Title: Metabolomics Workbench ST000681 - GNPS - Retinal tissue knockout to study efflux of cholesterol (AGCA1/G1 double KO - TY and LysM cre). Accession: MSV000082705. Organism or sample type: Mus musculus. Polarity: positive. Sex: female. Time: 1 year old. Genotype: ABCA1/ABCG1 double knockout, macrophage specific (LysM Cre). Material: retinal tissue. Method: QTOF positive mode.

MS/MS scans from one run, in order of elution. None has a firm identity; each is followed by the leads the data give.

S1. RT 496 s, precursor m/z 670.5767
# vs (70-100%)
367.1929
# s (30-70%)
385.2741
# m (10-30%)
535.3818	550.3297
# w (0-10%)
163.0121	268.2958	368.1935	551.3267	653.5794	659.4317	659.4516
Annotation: Best ion formula, uncertain: C43H76NO4+.

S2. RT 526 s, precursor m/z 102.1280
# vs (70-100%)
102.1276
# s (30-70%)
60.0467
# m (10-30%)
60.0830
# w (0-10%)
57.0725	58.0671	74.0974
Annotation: Best ion formula, uncertain: C6H16N+.

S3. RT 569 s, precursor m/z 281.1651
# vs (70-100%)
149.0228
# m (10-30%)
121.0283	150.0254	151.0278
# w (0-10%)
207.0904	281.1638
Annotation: [M+H]+ of C16H22O4; a weak lead is Dibutyl phthalate, CCCCOC(=O)c1ccccc1C(=O)OCCCC or something close to it. The selected precursor is its M+2 isotope peak.

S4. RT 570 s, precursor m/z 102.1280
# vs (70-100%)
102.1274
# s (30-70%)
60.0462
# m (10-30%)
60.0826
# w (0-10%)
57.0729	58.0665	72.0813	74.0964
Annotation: Likely formula C6H15N ([M+H]+, ion C6H16N+).

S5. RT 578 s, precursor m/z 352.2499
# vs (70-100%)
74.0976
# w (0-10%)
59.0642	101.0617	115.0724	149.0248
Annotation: The ion is C20H34NO4+. A better scan would help confirm this.

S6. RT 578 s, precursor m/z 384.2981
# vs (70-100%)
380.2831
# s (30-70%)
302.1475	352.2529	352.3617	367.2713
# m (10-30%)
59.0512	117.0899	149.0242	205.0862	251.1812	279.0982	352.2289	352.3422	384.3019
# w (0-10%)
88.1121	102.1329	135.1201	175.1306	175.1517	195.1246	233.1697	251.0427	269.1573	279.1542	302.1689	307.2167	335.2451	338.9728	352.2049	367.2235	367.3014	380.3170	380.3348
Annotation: Precursor loses NH3 to 367.2713. Low-mass fragments fit 88.1121 C5H14N+.

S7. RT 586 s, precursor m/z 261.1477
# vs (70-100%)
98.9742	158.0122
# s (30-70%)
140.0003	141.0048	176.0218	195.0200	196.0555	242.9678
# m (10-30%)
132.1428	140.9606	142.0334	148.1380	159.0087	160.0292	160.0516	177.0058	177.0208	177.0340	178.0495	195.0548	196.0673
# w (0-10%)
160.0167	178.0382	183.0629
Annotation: Best ion formula, uncertain: C16H21O3+. A better scan would help confirm this.

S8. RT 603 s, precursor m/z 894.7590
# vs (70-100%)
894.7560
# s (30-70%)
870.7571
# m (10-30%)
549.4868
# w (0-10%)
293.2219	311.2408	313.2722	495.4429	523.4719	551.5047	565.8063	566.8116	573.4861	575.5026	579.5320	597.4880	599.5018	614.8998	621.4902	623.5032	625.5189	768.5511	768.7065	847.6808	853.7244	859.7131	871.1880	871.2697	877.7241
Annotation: The ion is C57H100NO6+. Likely class: Glycerolipids. A better scan would help confirm this.
Peak assignments: m/z 894.7560 C57H100NO6+ (precursor) | m/z 877.7241 C57H97O6+ (NH3 lost) | m/z 859.7131 C57H95O5+ (H2O + NH3 lost) | m/z 853.7244 C55H97O6+ (C2H3N lost) | m/z 768.7065 C47H94NO6+ | m/z 625.5189 C41H69O4+ | m/z 623.5032 C41H67O4+ | m/z 621.4902 C41H65O4+ | m/z 597.4880 C39H65O4+ | m/z 575.5026 C37H67O4+ | m/z 573.4861 C37H65O4+ | m/z 551.5047 C35H67O4+ | m/z 549.4868 C35H65O4+ | m/z 523.4719 C33H63O4+ | m/z 313.2722 C19H37O3+
